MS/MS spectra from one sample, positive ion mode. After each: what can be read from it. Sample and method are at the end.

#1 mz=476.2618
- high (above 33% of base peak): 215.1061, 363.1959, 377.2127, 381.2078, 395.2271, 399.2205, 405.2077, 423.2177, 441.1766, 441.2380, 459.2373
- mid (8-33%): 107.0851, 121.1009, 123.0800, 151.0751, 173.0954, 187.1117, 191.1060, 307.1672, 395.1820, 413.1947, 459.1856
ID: Low-mass fragments fit 151.0751 C9H11O2+, 123.0800 C8H11O+, 121.1009 C9H13+, 107.0851 C8H11+. Formula: undetermined. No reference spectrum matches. Observed at 7.2 min.

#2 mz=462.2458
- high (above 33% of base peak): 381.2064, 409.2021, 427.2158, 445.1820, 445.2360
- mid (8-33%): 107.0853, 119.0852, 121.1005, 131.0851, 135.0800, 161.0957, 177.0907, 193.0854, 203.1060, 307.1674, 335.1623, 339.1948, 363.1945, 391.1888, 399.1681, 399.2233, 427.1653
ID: Low-mass fragments fit 135.0800 C9H11O+, 131.0851 C10H11+, 121.1005 C9H13+, 119.0852 C9H11+, 107.0853 C8H11+. Formula: undetermined. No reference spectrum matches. Observed at 7.4 min.

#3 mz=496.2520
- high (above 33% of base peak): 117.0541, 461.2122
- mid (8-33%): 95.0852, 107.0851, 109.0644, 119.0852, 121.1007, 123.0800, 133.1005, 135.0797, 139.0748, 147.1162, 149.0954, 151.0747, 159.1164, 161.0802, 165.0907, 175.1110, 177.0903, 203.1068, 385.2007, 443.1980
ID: Low-mass fragments fit 165.0907 C10H13O2+, 161.0802 C7H13O4+, 159.1164 C12H15+, 149.0954 C10H13O+, 147.1162 C11H15+, 135.0797 C9H11O+, 133.1005 C10H13+, 123.0800 C8H11O+, 121.1007 C9H13+, 119.0852 C9H11+, 117.0541 C5H9O3+, 109.0644 C7H9O+, 107.0851 C8H11+, 95.0852 C7H11+. Formula: undetermined. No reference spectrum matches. Observed at 7.6 min.

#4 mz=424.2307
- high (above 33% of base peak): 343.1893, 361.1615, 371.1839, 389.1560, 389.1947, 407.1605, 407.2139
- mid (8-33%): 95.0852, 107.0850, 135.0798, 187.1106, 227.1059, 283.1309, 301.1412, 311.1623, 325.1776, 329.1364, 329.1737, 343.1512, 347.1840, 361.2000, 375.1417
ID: Low-mass fragments fit 135.0798 C9H11O+, 107.0850 C8H11+, 95.0852 C7H11+. Formula: undetermined. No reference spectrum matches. Observed at 7.1 min.

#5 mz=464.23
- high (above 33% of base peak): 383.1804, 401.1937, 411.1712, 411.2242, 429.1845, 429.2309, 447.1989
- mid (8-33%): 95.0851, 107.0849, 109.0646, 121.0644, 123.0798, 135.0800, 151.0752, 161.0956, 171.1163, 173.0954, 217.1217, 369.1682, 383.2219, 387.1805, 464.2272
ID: Low-mass fragments fit 171.1163 C13H15+, 151.0752 C9H11O2+, 135.0800 C9H11O+, 123.0798 C8H11O+, 121.0644 C8H9O+, 109.0646 C7H9O+, 107.0849 C8H11+, 95.0851 C7H11+. Formula: undetermined. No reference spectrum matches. Observed at 7.1 min.

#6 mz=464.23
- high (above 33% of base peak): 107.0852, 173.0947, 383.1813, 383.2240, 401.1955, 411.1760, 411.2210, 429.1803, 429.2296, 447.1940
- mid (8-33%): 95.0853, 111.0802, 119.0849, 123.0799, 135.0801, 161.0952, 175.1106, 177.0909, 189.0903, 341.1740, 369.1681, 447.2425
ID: Low-mass fragments fit 135.0801 C9H11O+, 123.0799 C8H11O+, 119.0849 C9H11+, 111.0802 C7H11O+, 107.0852 C8H11+, 95.0853 C7H11+. Formula: undetermined. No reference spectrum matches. Observed at 7.5 min.

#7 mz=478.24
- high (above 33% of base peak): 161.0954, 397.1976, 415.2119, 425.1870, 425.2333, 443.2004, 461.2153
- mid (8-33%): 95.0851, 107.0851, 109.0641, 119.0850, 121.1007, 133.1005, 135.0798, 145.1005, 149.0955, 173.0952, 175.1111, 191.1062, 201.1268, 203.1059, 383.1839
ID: Low-mass fragments fit 149.0955 C10H13O+, 145.1005 C11H13+, 135.0798 C9H11O+, 133.1005 C10H13+, 121.1007 C9H13+, 119.0850 C9H11+, 109.0641 C7H9O+, 107.0851 C8H11+, 95.0851 C7H11+. Formula: undetermined. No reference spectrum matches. Observed at 7.6 min.

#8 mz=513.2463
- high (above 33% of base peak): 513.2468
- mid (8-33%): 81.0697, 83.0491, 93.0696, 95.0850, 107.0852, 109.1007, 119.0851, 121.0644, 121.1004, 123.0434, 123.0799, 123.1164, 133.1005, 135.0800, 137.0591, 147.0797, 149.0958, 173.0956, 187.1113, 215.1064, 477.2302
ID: Low-mass fragments fit 149.0958 C10H13O+, 135.0800 C9H11O+, 133.1005 C10H13+, 123.1164 C9H15+, 123.0799 C8H11O+, 123.0434 C7H7O2+, 121.1004 C9H13+, 121.0644 C8H9O+, 119.0851 C9H11+, 109.1007 C8H13+, 107.0852 C8H11+, 95.0850 C7H11+, 93.0696 C7H9+, 83.0491 C5H7O+, 81.0697 C6H9+. Formula: undetermined. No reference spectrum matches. Observed at 7.3 min.

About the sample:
Source given for the study: environmental samples
Acquired on: Q Exactive
Method: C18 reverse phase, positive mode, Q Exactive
Material: soil dissolved organic matter
Extract: solid phase extraction (PPL), methanol
Setting: Amazon rain-forest soil
Data set: Soil DOM
Keywords: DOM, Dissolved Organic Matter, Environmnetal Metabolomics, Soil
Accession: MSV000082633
